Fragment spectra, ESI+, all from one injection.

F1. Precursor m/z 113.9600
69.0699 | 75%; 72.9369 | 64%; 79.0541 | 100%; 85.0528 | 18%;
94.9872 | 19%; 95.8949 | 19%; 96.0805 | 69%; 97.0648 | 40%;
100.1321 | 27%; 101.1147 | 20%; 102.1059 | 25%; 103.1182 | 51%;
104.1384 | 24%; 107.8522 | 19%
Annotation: Formula: undetermined. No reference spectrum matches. tR 6.0 min.

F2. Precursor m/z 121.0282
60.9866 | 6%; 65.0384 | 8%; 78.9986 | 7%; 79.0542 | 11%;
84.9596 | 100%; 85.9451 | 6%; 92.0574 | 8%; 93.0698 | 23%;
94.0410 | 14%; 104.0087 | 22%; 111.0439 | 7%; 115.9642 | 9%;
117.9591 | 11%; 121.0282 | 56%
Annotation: Best ion formula, uncertain: C7H5O2+. Much of the strong signal is not assigned to this ion. tR 5.9 min.

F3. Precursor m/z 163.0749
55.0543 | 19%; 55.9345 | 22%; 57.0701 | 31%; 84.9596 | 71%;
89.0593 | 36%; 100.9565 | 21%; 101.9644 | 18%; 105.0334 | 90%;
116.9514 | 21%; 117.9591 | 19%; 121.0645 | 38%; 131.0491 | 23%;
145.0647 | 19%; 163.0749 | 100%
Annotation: Losses from the precursor: H2O to 145.0647, CH4O to 131.0491, C2H2O to 121.0645. Assigned ions: 121.0645 C8H9O+, 105.0334 C7H5O+. C10H11O2+; most likely C10H10O2 as [M+H]+. No structure assigned. tR 6.2 min.

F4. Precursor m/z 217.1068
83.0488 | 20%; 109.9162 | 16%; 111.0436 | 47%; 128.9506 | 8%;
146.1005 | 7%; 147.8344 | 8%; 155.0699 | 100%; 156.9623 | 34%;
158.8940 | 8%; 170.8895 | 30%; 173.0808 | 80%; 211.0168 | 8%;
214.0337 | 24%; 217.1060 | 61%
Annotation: Best ion formula, uncertain: C10H17O5+. tR 6.2 min.

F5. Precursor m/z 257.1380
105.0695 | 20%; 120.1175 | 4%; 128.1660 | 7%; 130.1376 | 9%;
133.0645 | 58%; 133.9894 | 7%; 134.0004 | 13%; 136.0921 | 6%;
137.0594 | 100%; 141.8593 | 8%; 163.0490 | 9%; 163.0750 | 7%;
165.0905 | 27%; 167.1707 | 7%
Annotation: Assigned ions: 165.0905 C10H13O2+, 163.0750 C10H11O2+, 137.0594 C8H9O2+, 133.0645 C9H9O+, 105.0695 C8H9+. Tentatively 2-[4-(3-Hydroxypropyl)-2-methoxyphenoxy]-1,3-propanediol, COc1cc(CCCO)ccc1OC(CO)CO (C13H20O5, [M+H]+). tR 6.0 min.
Chance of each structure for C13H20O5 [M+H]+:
- 2-[4-(3-Hydroxypropyl)-2-methoxyphenoxy]-1,3-propanediol, COc1cc(CCCO)ccc1OC(CO)CO 61%
- not listed 39%

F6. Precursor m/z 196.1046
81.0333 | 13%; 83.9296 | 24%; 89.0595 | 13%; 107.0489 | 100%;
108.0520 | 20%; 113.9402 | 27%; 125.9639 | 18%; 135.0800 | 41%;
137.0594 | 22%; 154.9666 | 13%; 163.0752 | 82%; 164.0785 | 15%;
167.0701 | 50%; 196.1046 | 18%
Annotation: Best ion formula, uncertain: C11H15O3+. What was isolated is the M+1 isotope of that ion. tR 6.2 min.

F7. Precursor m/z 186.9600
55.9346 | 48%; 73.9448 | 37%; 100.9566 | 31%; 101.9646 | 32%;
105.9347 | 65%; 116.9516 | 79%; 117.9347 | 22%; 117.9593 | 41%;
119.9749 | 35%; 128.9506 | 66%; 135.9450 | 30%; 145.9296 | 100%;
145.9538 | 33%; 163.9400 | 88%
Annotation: Likely inorganic or metal-containing ion. tR 6.3 min.

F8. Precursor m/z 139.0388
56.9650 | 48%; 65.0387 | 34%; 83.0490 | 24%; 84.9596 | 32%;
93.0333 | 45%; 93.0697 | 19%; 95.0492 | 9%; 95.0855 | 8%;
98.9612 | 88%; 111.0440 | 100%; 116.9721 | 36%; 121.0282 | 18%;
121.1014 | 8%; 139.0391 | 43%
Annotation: Losses from the precursor: H2O to 121.0282, CO to 111.0440, CH2O2 to 93.0333, C2H2O3 to 65.0387. Assigned ions: 111.0440 C6H7O2+, 93.0333 C6H5O+. The ion is C7H7O3+. tR 6.1 min.

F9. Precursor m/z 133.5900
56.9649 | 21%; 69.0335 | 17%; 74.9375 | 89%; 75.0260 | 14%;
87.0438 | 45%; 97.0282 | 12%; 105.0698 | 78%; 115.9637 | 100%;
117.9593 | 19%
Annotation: Likely inorganic or metal-containing ion. tR 6.2 min.

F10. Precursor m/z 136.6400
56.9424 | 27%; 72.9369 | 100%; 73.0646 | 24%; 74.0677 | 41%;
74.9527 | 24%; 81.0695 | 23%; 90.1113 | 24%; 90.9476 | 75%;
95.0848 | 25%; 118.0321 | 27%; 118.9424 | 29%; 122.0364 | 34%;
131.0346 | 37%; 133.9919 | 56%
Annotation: Formula: undetermined. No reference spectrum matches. tR 6.2 min.

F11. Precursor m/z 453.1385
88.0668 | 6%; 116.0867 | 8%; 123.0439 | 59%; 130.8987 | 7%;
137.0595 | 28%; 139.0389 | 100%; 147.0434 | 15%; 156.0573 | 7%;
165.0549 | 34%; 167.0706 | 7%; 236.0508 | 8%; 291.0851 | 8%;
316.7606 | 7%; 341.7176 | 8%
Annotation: Assigned ions: 291.0851 C15H15O6+, 165.0549 C9H9O3+, 147.0434 C9H7O2+, 139.0389 C7H7O3+, 137.0595 C8H9O2+, 123.0439 C7H7O2+. [M+H]+ of C21H24O11; a weak lead is Catechin 7-O-glucopyranoside, OCC1OC(Oc2cc(O)c3c(c2)OC(c2ccc(O)c(O)c2)C(O)C3)C(O)C(O)C1O or something close to it. Likely class: Flavonoids. tR 6.0 min.
Chance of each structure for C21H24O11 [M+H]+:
- Catechin 7-O-glucopyranoside, OCC1OC(Oc2cc(O)c3c(c2)OC(c2ccc(O)c(O)c2)C(O)C3)C(O)C(O)C1O 30%
- Catechin-5-O-glucoside, OCC1OC(Oc2cc(O)cc3c2CC(O)C(c2ccc(O)c(O)c2)O3)C(O)C(O)C1O 17%
- Catechin 4'-O-glucopyranoside, OCC1OC(Oc2ccc(C3Oc4cc(O)cc(O)c4CC3O)cc2O)C(O)C(O)C1O 7%
- Catechin 3'-glucoside, OCC1OC(Oc2cc(C3Oc4cc(O)cc(O)c4CC3O)ccc2O)C(O)C(O)C1O 5%
- not listed 41%

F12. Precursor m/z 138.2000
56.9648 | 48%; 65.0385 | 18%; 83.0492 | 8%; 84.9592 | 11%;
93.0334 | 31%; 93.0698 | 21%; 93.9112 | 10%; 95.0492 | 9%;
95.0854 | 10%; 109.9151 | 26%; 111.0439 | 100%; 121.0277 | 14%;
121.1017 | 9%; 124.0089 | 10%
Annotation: Formula: undetermined. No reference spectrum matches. tR 6.2 min.

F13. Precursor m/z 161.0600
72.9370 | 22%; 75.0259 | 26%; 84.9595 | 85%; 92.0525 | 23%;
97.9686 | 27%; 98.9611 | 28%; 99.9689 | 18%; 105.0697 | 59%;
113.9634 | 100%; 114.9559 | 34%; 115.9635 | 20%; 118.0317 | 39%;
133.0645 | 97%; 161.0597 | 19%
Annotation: Losses from the precursor: CO to 133.0645. Peaks explained: 133.0645 C9H9O+, 105.0697 C8H9+. Best ion formula, uncertain: C10H9O2+. Much of the strong signal is not assigned to this ion. tR 6.1 min.

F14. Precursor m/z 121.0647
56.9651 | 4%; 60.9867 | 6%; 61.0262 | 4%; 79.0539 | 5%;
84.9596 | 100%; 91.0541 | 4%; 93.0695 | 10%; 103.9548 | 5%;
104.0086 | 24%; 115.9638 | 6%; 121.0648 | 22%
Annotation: Losses from the precursor: CO to 93.0695. The ion is C8H9O+. This scan alone may not settle the call. Much of the strong signal is not assigned to this ion. tR 6.1 min.

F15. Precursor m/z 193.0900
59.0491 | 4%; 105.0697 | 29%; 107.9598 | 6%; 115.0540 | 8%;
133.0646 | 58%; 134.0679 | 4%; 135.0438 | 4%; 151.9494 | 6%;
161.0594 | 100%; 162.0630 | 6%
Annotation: Formula: undetermined. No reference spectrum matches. tR 6.1 min.

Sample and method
Listed for the study as a whole: Bacteria, Fungi
MS platform: Q Exactive Plus
Study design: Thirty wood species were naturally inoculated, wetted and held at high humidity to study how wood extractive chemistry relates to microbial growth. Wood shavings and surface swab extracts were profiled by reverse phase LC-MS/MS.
Method: reverse phase LC-MS/MS, Q Exactive Plus
Extract: 50% methanol soak
Material: wood shavings extract
Title: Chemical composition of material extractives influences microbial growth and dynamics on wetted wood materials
Tags: metabolomics, built environment, wood
